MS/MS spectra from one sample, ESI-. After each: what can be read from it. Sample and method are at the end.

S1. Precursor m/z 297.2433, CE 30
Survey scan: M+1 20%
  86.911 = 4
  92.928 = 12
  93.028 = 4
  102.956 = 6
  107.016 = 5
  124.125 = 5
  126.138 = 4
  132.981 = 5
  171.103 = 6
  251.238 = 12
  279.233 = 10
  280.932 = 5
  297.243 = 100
Composition C18H33O3-; not identified further. Retention 6.0 min.

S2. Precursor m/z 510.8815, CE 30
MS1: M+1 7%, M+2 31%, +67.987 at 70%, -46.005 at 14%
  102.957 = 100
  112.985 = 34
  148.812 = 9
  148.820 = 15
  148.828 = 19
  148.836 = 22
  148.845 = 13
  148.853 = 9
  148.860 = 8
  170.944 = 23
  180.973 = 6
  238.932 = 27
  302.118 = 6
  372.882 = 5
Likely inorganic or metal-containing ion. (p = 0.80). Retention 6.0 min.

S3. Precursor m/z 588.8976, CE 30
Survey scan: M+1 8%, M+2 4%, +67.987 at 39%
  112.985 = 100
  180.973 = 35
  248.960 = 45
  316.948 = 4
Likely inorganic or metal-containing ion. (p = 0.80). Retention 6.0 min.

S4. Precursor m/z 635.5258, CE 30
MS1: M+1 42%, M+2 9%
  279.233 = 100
Tentative composition C39H71O6-. (p = 0.88). Retention 6.0 min.
Peak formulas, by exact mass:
m/z 279.233 C18H31O2-

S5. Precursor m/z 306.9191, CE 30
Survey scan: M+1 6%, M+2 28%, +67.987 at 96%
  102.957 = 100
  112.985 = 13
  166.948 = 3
Likely inorganic or metal-containing ion. (p = 0.65). Retention 6.0 min.

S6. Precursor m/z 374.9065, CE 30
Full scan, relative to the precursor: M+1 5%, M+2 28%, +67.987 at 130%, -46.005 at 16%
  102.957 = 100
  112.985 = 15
Likely inorganic or metal-containing ion. (p = 0.65). Retention 6.0 min.

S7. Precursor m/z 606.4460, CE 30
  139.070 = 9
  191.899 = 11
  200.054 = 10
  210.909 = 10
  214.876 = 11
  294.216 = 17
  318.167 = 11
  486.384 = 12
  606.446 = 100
Tentative composition C36H61O7-. The selected precursor is its M+1 isotope peak. Retention 6.0 min.

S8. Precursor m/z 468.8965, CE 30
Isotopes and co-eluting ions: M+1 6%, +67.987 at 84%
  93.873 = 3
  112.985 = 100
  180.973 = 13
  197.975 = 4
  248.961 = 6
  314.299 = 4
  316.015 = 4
Reads as salt cluster ion (C7H3O10F6Na3K-). (p = 0.67). Retention 6.0 min.

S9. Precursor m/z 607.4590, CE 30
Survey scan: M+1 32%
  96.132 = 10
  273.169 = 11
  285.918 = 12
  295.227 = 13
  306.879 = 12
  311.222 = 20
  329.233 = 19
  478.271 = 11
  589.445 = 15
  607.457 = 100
Tentative composition C36H63O7-. (p = 0.51). Retention 6.0 min.
Peak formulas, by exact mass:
m/z 607.457 C36H63O7- (precursor)
m/z 589.445 C36H61O6-
m/z 329.233 C18H33O5-
m/z 311.222 C18H31O4-
m/z 295.227 C18H31O3-
Structure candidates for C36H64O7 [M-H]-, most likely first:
CCCCCCCCCCC(O)C1CCC(C2CCC(C(O)CCCC(O)CCCCCCCC3=CC(C)OC3=O)O2)O1, p=19%
CCCCCCCCCCCCC1OCOC(CCCCC(O)CCCCCC(O)CC2=CC(C)OC2=O)C2CCC1O2, p=5%
CCCCCCCCCC(O)C1CCC(C2CCC(C(O)CCCCCCCCCCC(O)CC3=CC(C)OC3=O)O2)O1, p=3%
not listed, p=73%

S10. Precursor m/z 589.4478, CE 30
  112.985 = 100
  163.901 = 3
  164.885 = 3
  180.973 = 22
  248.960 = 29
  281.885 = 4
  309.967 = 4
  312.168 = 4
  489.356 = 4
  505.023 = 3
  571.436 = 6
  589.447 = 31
Tentative composition C36H61O6-. This ion alone may not settle the call. Some main peaks are unassigned, so the spectrum may be mixed. The spectrum may be mixed. Retention 6.0 min.

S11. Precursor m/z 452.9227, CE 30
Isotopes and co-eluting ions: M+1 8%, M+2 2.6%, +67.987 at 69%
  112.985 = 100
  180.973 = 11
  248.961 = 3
Reads as salt cluster ion (C7H7O14Na6-). (p = 0.96). Retention 6.1 min.

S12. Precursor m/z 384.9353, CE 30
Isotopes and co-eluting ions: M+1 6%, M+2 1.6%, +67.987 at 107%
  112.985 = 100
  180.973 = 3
Reads as salt cluster ion (C6O6F9Na2-). (p = 0.96). Retention 6.1 min.

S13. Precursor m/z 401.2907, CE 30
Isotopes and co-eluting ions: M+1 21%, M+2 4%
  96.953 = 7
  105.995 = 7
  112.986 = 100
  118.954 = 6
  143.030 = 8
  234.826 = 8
Tentative composition C22H41O6-. Some main peaks are unassigned, so the spectrum may be mixed. Retention 6.1 min.

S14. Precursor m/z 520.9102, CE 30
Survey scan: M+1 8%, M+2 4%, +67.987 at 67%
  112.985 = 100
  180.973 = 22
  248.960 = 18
Likely inorganic or metal-containing ion. (p = 0.80). Retention 6.1 min.

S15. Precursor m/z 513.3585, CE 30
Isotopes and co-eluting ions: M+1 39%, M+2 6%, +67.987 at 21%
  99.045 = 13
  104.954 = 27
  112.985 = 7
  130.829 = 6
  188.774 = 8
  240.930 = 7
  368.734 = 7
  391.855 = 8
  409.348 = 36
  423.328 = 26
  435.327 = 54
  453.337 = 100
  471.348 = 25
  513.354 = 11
Tentative composition C32H49O5-. (p = 0.83). Retention 6.1 min.
Peak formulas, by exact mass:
m/z 513.354 C32H49O5- (precursor)
m/z 471.348 C30H47O4-
m/z 453.337 C30H45O3-
m/z 435.327 C30H43O2-
m/z 423.328 C29H43O2-
m/z 409.348 C29H45O-
m/z 99.045 C5H7O2-

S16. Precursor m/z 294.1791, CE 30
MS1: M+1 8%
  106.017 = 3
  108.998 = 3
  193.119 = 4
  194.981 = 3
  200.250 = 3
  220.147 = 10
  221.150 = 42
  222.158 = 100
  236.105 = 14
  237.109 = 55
Composition C17H25O4-; not identified further. The selected precursor is its M+1 isotope peak. Retention 6.1 min.

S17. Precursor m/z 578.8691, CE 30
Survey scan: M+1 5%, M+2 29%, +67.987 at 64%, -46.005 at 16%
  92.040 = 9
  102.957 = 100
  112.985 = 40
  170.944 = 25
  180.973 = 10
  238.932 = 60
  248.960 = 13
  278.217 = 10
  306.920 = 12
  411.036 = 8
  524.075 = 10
Likely inorganic or metal-containing ion. (p = 0.80). Retention 6.1 min.

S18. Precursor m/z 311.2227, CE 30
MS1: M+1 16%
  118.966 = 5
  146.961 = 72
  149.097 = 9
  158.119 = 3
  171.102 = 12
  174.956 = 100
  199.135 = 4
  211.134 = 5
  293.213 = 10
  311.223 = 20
Tentative composition C18H31O4-. Some main peaks are unassigned, so the spectrum may be mixed. Retention 6.1 min.

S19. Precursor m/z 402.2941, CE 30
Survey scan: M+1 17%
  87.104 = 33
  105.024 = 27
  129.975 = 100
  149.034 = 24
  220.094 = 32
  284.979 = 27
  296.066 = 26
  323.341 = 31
Tentative composition C22H41O6-. The selected precursor is its M+1 isotope peak. Retention 6.1 min.

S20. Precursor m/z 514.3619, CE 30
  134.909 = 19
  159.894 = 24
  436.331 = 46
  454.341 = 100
Tentative composition C32H49O5-. The selected precursor is its M+1 isotope peak. The spectrum may be mixed. Retention 6.1 min.

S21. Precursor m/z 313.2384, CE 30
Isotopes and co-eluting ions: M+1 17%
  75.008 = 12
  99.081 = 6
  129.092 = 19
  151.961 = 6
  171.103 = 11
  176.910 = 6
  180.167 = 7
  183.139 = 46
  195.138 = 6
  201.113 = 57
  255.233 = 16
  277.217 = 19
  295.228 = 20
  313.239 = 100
Likely the lipid FA 18:1;O2 (C18H34O4, [M-H]-). (p = 0.77). Retention 6.1 min.
Peak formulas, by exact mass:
m/z 313.239 C18H33O4- (precursor)
m/z 295.228 C18H31O3-
m/z 277.217 C18H29O2-
m/z 255.233 C16H31O2-
m/z 201.113 C10H17O4-
m/z 195.138 C12H19O2-
m/z 183.139 C11H19O2-
m/z 171.103 C9H15O3-
m/z 129.092 C7H13O2-
m/z 99.081 C6H11O-
m/z 75.008 C2H3O3-

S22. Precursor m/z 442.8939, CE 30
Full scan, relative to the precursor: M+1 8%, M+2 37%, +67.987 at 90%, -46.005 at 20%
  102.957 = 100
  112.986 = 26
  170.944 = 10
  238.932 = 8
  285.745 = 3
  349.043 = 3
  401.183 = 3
Likely inorganic or metal-containing ion. (p = 0.80). Retention 6.1 min.

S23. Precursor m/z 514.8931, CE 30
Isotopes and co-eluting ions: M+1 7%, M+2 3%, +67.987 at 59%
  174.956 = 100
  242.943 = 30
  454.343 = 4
Likely inorganic or metal-containing ion. (p = 0.80). Retention 6.1 min.

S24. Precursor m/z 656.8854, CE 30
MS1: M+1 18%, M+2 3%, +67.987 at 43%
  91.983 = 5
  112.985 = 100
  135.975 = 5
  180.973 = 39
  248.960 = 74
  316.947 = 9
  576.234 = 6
Likely inorganic or metal-containing ion. (p = 0.80). Retention 6.1 min.

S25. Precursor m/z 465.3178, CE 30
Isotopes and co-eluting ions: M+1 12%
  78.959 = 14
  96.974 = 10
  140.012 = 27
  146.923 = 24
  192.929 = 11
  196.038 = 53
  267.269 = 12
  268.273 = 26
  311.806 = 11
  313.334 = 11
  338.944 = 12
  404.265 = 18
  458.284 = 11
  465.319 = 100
Composition C23H47NO6P-; not identified further. The selected precursor is its M+1 isotope peak. Retention 6.1 min.

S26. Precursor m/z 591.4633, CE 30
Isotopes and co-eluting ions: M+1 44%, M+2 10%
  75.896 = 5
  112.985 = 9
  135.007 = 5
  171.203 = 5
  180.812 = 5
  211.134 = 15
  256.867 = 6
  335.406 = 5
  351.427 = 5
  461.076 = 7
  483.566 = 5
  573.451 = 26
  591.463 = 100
Tentative composition C36H63O6-. Retention 6.1 min.

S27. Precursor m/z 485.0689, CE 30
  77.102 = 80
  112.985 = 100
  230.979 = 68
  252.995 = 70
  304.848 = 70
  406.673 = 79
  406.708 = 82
Likely inorganic or metal-containing ion. (p = 0.65) The spectrum may be mixed. Retention 6.1 min.

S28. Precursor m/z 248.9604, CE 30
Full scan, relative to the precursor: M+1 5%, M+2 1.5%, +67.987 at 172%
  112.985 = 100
Likely inorganic or metal-containing ion. (p = 0.65). Retention 6.1 min.

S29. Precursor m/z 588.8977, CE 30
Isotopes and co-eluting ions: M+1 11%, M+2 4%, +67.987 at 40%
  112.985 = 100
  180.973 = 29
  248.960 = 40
Likely inorganic or metal-containing ion. (p = 0.80). Retention 6.1 min.

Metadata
Species: Helicoverpa armigera
Instrument: Thermo Fusion Tribrid Orbitrap
Material: whole larvae
Method: negative mode
Medium: artificial diet
Treatment: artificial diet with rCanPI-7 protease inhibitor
Time: late response (48 h)
Sample metadata: sample source: Late
Study: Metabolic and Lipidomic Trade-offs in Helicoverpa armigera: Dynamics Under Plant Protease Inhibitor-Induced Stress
